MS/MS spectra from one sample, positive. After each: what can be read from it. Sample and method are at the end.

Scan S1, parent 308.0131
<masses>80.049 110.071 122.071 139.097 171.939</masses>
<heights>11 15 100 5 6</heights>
<ion>"C5H6N+" "C5H8N3+" "C6H8N3+" "" "C5H3BrNO+"</ion>
Interpretation: Ion C11H11BrN5O+, likely [M+H]+ of C11H10BrN5O; structure open. (p = 0.72). Retention 4.6 min.

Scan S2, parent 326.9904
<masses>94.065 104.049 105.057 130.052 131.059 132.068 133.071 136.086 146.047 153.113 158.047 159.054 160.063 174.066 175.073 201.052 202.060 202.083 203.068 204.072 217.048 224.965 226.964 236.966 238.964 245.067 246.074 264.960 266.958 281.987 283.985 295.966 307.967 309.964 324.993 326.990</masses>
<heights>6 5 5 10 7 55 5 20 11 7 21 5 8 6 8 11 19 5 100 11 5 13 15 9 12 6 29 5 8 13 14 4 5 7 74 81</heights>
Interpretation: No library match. No confident formula. Losses from the precursor: HNCO to 283.985. Small ions: 94.065 C6H8N+. Retention 4.6 min.

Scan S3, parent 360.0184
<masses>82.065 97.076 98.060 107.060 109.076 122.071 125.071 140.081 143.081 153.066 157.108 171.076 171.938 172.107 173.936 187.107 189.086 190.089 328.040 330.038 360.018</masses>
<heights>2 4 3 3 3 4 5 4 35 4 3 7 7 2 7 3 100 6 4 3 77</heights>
<ion>"" "" "" "" "" "C6H8N3+" "C6H9N2O+" "" "C6H11N2O2+" "C7H9N2O2+" "" "C7H11N2O3+" "C5H3BrNO+" "" "" "" "C7H13N2O4+" "" "" "" "C12H15BrN3O5+ precursor"</ion>
Interpretation: [M+H]+ of C12H14BrN3O5; a weak lead is CC1(COC(=O)c2cc(Br)c[nH]2)NC=NC(C(=O)O)C1O or something close to it. Likely class: Carboxylic acids and derivatives. (p = 0.50). Retention 4.6 min.
Chance of each structure for C12H14BrN3O5 [M+H]+: CC1(COC(=O)c2cc(Br)c[nH]2)NC=NC(C(=O)O)C1O, p=0.36; O=C(OCC1(CO)CC(C(=O)O)N=CN1)c1cc(Br)c[nH]1 (in silico), p=0.04; not listed, p=0.60

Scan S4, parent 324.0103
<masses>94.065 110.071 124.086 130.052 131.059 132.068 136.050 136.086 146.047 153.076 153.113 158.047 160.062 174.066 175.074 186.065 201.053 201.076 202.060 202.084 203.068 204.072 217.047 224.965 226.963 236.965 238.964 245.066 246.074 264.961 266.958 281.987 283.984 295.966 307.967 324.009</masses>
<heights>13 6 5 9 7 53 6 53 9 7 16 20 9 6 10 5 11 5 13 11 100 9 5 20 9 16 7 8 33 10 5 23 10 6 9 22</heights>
<ion>"C6H8N+" "C5H8N3+" "" "" "C8H7N2+" "C8H8N2+•" "C6H6N3O+" "C7H10N3+" "" "C6H9N4O+" "" "C9H6N2O+•" "C7H6N5+" "C9H8N3O+" "" "C10H8N3O+" "C10H7N3O2+•" "C10H9N4O+" "C10H8N3O2+" "C10H10N4O+•" "C10H9N3O2+•" "" "" "C8H6BrN2O+ (C3H5N3O lost)" "" "C9H6BrN2O+ (C2H5N3O lost)" "" "" "" "C10H6BrN2O2+ (CH5N3 lost)" "" "C10H9BrN3O2+ (CH2N2 lost)" "" "" "" "C11H11BrN5O2+ precursor"</ion>
Interpretation: Ion C11H11BrN5O2+, likely [M+H]+ of C11H10BrN5O2; structure open. This scan alone may not settle the call. (p = 0.75). Retention 4.6 min.

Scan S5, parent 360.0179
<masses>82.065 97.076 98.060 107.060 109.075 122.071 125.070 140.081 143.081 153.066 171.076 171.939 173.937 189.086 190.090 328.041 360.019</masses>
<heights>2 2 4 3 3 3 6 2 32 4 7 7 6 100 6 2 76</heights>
<ion>"" "" "" "" "" "" "C6H9N2O+" "" "C6H11N2O2+" "" "C7H11N2O3+" "C5H3BrNO+" "" "C7H13N2O4+" "" "" "C12H15BrN3O5+ precursor"</ion>
Interpretation: [M+H]+ of C12H14BrN3O5; a weak lead is CC1(COC(=O)c2cc(Br)c[nH]2)NC=NC(C(=O)O)C1O or something close to it. Likely class: Carboxylic acids and derivatives. (p = 0.50). Retention 4.7 min.
Chance of each structure for C12H14BrN3O5 [M+H]+: CC1(COC(=O)c2cc(Br)c[nH]2)NC=NC(C(=O)O)C1O, p=0.36; O=C(OCC1(CO)CC(C(=O)O)N=CN1)c1cc(Br)c[nH]1 (in silico), p=0.04; not listed, p=0.60

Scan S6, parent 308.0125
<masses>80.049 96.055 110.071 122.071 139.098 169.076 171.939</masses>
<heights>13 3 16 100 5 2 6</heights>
<ion>"C5H6N+" "" "C5H8N3+" "C6H8N3+" "" "" "C5H3BrNO+"</ion>
Interpretation: Ion C11H11BrN5O+, likely [M+H]+ of C11H10BrN5O; structure open. (p = 0.72). Retention 4.7 min.

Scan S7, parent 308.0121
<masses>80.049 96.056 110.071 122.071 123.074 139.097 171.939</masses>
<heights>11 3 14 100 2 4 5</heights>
<ion>"C5H6N+" "" "C5H8N3+" "C6H8N3+" "" "" "C5H3BrNO+"</ion>
Interpretation: Ion C11H11BrN5O+, likely [M+H]+ of C11H10BrN5O; structure open. (p = 0.72). Retention 4.7 min.

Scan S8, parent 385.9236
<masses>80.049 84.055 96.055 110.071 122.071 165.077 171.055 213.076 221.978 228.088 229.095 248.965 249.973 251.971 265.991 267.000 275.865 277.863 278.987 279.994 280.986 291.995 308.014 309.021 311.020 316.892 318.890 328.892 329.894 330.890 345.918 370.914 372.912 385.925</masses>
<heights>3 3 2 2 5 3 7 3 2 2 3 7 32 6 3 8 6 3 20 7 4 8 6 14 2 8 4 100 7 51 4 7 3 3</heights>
<ion>"" "" "" "" "C6H8N3+" "" "C10H7N2O+" "" "" "" "" "C10H6BrN2O+" "C10H7BrN2O+•" "" "" "" "C7H4Br2NO+" "" "C10H8BrN4O+" "" "" "" "" "" "" "C9H7Br2N2O+ (C2H3N3 lost)" "" "C10H7Br2N2O+ (CH3N3 lost)" "" "" "" "" "" "C11H10Br2N5O+ precursor"</ion>
Interpretation: Ion C11H10Br2N5O+, likely [M+H]+ of C11H9Br2N5O; structure open. (p = 0.81). Retention 4.7 min.

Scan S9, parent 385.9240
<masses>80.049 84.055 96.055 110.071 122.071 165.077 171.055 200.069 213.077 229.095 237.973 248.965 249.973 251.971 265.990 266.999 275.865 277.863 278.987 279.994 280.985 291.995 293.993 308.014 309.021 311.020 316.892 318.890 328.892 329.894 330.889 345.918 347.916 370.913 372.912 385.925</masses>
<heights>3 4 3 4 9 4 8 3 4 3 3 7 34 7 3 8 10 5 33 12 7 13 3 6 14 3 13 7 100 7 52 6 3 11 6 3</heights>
<ion>"" "C3H6N3+" "" "" "C6H8N3+" "C7H9N4O+" "C10H7N2O+" "" "" "" "" "C10H6BrN2O+" "" "" "" "" "C7H4Br2NO+" "" "C10H8BrN4O+" "C10H9BrN4O+•" "" "C11H9BrN4O+•" "" "" "" "" "C9H7Br2N2O+ (C2H3N3 lost)" "" "C10H7Br2N2O+ (CH3N3 lost)" "" "" "C10H10Br2N3O+ (CN2 lost)" "" "" "" "C11H10Br2N5O+ precursor"</ion>
Interpretation: Ion C11H10Br2N5O+, likely [M+H]+ of C11H9Br2N5O; structure open. (p = 0.81). Retention 4.7 min.

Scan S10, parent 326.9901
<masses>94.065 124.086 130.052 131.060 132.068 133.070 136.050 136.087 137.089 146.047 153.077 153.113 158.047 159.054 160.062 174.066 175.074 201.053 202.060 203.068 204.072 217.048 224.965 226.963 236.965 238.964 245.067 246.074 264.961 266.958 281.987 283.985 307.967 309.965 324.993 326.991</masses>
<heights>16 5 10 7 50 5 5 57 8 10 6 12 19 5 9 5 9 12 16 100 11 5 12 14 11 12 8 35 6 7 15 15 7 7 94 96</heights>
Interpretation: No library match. No confident formula. Losses from the precursor: HNCO to 283.985. Small ions: 124.086 C6H10N3+, 94.065 C6H8N+. Retention 4.8 min.

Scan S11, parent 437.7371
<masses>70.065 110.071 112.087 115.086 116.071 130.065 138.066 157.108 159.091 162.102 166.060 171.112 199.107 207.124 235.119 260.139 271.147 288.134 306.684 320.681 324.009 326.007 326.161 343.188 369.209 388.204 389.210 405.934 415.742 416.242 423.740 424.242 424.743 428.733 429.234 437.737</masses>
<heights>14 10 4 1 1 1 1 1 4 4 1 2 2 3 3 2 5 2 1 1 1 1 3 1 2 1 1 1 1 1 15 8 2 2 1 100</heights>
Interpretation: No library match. No confident formula. Small ions: 162.102 C9H12N3+, 159.091 C10H11N2+, 157.108 C6H13N4O+, 138.066 C6H8N3O+, 130.065 C9H8N+, 116.071 C5H10NO2+, 115.086 C5H11N2O+, 112.087 C5H10N3+, 110.071 C5H8N3+, 70.065 C4H8N+. Often a marker: 159.091 (tryptophan immonium), 110.071 (histidine immonium), 70.065 (proline immonium); isomers are possible. Retention 4.8 min.

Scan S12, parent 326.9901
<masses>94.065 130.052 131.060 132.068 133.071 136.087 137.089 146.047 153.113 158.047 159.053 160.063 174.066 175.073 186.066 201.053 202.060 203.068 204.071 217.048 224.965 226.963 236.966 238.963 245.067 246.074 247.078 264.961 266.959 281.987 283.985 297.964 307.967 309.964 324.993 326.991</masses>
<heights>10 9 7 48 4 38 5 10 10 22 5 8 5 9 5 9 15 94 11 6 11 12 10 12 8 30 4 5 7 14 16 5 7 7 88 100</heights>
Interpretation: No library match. No confident formula. Small ions: 94.065 C6H8N+. Retention 4.8 min.

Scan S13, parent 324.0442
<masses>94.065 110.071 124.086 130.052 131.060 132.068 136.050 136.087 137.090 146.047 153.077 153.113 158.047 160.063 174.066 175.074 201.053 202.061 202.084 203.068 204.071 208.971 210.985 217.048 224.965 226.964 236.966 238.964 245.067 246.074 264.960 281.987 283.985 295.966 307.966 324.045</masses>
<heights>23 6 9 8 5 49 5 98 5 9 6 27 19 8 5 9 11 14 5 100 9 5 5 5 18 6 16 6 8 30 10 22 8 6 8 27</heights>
<ion>"C6H8N+" "C5H8N3+" "C6H10N3+" "" "C8H7N2+" "C8H8N2+•" "C6H6N3O+" "C7H10N3+" "" "" "C6H9N4O+" "C7H13N4+" "C9H6N2O+•" "" "C9H8N3O+" "" "" "" "" "" "" "C8H6BrN2+" "C8H8BrN2+" "" "C8H6BrN2O+ (C4H9N3 lost)" "" "C9H6BrN2O+ (C3H9N3 lost)" "" "" "" "" "" "" "" "" "C12H15BrN5O+ precursor"</ion>
Interpretation: Ion C12H15BrN5O+, likely [M+H]+ of C12H14BrN5O; structure open. This scan alone may not settle the call. (p = 0.73). Retention 4.8 min.
Chance of each structure for C12H14BrN5O [M+H]+: Cn1c(C=CCNC(=O)c2cc(Br)c[nH]2)c[nH]c1=N, p=0.30; not listed, p=0.70

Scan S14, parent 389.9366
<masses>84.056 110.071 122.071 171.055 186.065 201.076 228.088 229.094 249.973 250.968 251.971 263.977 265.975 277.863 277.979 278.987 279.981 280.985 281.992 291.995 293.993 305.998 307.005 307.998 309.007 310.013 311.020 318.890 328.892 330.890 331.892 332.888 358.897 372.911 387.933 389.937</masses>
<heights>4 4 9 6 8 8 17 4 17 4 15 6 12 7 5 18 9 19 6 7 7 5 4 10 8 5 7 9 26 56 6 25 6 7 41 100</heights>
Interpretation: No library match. No confident formula. Small ions: 122.071 C6H8N3+, 110.071 C5H8N3+, 84.056 C3H6N3+. Retention 4.9 min.

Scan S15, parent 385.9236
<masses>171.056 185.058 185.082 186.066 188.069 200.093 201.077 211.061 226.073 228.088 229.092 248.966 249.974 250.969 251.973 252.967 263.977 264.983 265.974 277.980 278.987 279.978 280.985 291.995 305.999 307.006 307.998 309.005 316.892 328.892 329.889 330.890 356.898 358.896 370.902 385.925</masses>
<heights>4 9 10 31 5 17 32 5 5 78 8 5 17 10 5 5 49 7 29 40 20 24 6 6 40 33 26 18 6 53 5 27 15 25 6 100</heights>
<ion>"" "C10H7N3O+•" "C10H9N4+" "C10H8N3O+" "" "C10H10N5+" "C10H9N4O+" "C11H7N4O+" "" "" "" "C10H6BrN2O+" "C10H7BrN2O+•" "C9H6BrN3O+•" "" "" "C10H7BrN3O+" "" "" "C10H7BrN4O+•" "C10H8BrN4O+" "" "" "" "C11H9BrN5O+ (HBr lost)" "C11H10BrN5O+•" "" "" "C9H7Br2N2O+ (C2H3N3 lost)" "C10H7Br2N2O+ (CH3N3 lost)" "" "" "C10H7Br2N4O+ (CH3N lost)" "" "" "C11H10Br2N5O+ precursor"</ion>
Interpretation: Ion C11H10Br2N5O+, likely [M+H]+ of C11H9Br2N5O; structure open. (p = 0.95). Retention 4.9 min.
Chance of each structure for C11H9Br2N5O [M+H]+: Stevensine, Nc1nc(C2=CCNC(=O)c3[nH]c(Br)c(Br)c32)c[nH]1, p=0.26; N=c1[nH]cc(C2=CCNC(=O)c3[nH]cc(Br)c32)n1Br, p=0.05; not listed, p=0.69

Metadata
Species: Stylissa (sponge)
Study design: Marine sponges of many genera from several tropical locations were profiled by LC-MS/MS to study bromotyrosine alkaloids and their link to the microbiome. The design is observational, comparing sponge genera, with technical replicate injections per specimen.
Sample: material: frozen sponge tissue; method: C18 reversed phase, positive ESI, Bruker ImpactII Qq-TOF; setting: Guam; extract: dichloromethane-methanol (1:1)
Dataset: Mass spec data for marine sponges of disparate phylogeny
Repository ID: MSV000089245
